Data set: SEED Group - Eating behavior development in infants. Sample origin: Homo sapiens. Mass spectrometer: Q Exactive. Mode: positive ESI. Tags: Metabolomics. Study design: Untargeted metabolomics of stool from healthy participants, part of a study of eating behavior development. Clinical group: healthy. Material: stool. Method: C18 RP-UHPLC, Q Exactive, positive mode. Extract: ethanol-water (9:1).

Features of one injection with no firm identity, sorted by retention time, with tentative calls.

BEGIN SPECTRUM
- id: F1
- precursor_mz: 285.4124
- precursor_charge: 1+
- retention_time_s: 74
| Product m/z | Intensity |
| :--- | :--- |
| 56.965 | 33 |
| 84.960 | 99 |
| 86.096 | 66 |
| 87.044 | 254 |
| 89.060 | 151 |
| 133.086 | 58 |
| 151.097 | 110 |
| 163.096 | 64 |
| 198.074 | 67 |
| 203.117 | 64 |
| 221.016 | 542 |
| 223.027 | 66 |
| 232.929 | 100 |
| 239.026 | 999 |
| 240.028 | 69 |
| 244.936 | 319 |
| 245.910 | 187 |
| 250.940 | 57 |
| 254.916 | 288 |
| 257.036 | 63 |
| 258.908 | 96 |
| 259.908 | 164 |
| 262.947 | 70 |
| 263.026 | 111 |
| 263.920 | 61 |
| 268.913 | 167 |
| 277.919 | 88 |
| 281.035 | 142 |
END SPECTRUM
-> Formula: undetermined. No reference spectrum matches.

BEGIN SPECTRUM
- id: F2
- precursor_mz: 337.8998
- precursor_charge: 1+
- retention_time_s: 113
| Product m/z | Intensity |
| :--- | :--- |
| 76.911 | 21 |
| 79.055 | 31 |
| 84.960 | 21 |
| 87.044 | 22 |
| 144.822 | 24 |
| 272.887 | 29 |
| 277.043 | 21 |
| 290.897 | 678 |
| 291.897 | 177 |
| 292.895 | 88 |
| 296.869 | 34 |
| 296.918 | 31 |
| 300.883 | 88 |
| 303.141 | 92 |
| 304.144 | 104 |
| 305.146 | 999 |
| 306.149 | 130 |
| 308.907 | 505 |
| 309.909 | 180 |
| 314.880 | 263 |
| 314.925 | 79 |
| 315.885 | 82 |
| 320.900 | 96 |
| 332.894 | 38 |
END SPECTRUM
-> Likely inorganic or metal-containing ion.

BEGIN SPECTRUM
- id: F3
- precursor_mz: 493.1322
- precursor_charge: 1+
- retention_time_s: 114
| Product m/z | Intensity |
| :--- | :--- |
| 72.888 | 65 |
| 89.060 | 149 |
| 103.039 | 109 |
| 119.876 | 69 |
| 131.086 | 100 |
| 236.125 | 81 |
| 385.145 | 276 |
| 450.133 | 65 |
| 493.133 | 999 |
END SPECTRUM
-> Low-mass fragments fit 131.086 C10H11+, 103.039 C4H7O3+, 89.060 C4H9O2+. Formula: undetermined. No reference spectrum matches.

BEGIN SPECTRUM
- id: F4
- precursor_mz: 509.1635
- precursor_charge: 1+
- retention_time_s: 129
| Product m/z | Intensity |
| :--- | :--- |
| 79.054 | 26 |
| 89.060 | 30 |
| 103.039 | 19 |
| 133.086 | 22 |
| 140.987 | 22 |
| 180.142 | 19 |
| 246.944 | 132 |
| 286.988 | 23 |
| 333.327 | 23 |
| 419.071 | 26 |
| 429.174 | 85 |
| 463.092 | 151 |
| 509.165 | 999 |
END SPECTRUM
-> Low-mass fragments fit 103.039 C4H7O3+, 89.060 C4H9O2+, 79.054 C6H7+. Formula: undetermined. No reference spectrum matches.

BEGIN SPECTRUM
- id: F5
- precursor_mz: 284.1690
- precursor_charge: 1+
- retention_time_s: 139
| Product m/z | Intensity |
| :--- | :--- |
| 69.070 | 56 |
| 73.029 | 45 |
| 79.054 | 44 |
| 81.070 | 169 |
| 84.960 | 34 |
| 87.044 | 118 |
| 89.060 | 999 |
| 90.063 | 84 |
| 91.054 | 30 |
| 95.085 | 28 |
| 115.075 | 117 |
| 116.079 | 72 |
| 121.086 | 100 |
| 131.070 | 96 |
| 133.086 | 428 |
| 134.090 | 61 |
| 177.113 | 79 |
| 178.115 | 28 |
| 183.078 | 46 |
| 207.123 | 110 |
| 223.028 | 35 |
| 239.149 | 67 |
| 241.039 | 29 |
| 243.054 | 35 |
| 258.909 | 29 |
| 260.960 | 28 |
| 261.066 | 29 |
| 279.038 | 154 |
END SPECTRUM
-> Low-mass fragments fit 121.086 C5H13O3+, 115.075 C6H11O2+, 89.060 C4H9O2+, 87.044 C4H7O2+, 81.070 C6H9+, 69.070 C5H9+. Formula candidates: C11H26NO7+ (73% of fragment height). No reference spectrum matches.

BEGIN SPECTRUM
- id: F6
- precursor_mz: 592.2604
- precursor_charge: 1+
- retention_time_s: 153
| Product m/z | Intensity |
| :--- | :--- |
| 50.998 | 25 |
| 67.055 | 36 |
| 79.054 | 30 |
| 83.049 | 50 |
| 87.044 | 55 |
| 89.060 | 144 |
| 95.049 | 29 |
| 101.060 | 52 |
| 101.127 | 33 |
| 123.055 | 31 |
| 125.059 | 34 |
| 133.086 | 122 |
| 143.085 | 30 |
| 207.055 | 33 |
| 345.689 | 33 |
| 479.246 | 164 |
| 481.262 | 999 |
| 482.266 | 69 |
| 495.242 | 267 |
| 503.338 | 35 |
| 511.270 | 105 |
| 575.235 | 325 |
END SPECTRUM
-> Losses from the precursor: NH3 to 575.235. Low-mass fragments fit 101.060 C5H9O2+, 89.060 C4H9O2+, 87.044 C4H7O2+. Formula: undetermined. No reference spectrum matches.

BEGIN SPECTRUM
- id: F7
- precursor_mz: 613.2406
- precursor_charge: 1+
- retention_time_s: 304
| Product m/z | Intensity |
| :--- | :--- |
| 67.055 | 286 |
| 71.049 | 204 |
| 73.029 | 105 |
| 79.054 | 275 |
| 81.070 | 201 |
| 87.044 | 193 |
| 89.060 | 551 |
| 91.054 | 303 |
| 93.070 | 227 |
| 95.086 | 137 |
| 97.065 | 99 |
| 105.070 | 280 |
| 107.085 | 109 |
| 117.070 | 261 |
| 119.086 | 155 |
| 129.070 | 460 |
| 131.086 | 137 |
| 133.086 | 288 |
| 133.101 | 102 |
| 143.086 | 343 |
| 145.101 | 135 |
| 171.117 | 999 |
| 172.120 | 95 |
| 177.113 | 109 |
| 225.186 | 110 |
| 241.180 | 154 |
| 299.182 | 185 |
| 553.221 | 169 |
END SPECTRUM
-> Losses from the precursor: C2H4O2 to 553.221. Low-mass fragments fit 171.117 C13H15+, 145.101 C11H13+, 143.086 C11H11+, 131.086 C10H11+, 129.070 C10H9+, 119.086 C9H11+, 117.070 C9H9+, 107.085 C8H11+, 105.070 C8H9+, 97.065 C6H9O+, 95.086 C7H11+, 93.070 C7H9+, 91.054 C7H7+, 89.060 C4H9O2+, 87.044 C4H7O2+, 81.070 C6H9+, 79.054 C6H7+, 73.029 C3H5O2+, 71.049 C4H7O+, 67.055 C5H7+. Formula candidates: C34H38NaO9+ (100% of fragment height). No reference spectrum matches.

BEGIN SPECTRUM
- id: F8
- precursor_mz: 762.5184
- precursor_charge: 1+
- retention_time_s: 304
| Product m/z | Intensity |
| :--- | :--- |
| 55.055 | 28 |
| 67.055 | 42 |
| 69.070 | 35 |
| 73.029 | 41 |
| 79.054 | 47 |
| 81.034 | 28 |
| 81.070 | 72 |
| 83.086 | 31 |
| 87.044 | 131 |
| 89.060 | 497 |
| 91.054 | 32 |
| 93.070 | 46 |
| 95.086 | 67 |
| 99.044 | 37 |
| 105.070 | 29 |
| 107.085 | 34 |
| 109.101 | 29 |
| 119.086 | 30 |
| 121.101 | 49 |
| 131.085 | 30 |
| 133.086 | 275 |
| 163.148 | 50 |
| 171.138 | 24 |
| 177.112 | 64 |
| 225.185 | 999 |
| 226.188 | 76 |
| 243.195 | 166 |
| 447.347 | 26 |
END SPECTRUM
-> Low-mass fragments fit 95.086 C7H11+, 89.060 C4H9O2+, 87.044 C4H7O2+, 81.070 C6H9+. Formula: undetermined. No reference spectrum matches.

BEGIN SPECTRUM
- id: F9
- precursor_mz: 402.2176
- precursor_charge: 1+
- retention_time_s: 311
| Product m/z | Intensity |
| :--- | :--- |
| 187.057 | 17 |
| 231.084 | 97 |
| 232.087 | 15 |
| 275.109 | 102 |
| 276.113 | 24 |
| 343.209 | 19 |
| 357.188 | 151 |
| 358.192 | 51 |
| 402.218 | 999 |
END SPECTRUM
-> Ion C18H34NaO8+, likely [M+Na]+ of C18H34O8; structure open. Likely class: Carboxylic acids and derivatives. The selected precursor is its M+1 isotope peak.

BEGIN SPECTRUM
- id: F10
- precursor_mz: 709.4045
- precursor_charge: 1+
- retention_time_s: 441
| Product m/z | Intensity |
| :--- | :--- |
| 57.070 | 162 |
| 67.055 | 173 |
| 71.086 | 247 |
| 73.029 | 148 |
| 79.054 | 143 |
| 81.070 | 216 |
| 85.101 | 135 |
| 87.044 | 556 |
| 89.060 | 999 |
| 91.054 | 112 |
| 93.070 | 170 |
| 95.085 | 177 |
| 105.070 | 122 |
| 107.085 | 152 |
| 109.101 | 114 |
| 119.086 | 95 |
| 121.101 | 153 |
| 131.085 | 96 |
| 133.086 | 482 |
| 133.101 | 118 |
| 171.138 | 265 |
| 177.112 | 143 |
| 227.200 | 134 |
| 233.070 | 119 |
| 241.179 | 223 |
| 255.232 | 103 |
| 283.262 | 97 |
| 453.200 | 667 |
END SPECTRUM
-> Low-mass fragments fit 171.138 C10H19O2+, 131.085 C10H11+, 121.101 C9H13+, 119.086 C9H11+, 109.101 C8H13+, 107.085 C8H11+, 105.070 C8H9+, 95.085 C7H11+, 93.070 C7H9+, 91.054 C7H7+, 89.060 C4H9O2+, 87.044 C4H7O2+, 85.101 C6H13+, 81.070 C6H9+, 79.054 C6H7+, 73.029 C3H5O2+, 71.086 C5H11+, 67.055 C5H7+, 57.070 C4H9+. Formula candidates: C40H57N2O9+ (100% of fragment height). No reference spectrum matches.

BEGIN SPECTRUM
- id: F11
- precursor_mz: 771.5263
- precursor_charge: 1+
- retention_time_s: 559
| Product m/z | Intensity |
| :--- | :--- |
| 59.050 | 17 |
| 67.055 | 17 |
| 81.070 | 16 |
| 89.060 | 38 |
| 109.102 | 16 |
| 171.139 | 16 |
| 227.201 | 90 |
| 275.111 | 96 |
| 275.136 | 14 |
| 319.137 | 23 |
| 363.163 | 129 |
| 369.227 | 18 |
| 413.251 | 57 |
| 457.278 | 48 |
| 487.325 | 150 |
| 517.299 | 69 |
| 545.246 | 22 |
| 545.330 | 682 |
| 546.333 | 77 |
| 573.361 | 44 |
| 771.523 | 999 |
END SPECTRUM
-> Best ion formula, uncertain: C40H76NaO12+.
Peak assignments: 771.523 C40H76NaO12+ (precursor); 573.361 C28H54NaO10+ (C12H22O2 lost); 413.251 C20H38NaO7+; 363.163 C14H28NaO9+; 275.111 C10H20NaO7+; 227.201 C14H27O2+; 89.060 C4H9O2+

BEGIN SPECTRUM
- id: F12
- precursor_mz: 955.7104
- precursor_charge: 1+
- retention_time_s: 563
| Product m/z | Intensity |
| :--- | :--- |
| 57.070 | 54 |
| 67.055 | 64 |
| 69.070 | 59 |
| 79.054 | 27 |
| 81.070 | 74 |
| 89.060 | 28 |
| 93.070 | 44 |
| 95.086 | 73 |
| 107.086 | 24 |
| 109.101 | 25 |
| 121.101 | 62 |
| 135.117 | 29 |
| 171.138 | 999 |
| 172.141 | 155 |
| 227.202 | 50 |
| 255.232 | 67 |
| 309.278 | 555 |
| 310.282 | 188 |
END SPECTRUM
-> Best ion formula, uncertain: C50H100NO15+. The selected precursor is its M+1 isotope peak.
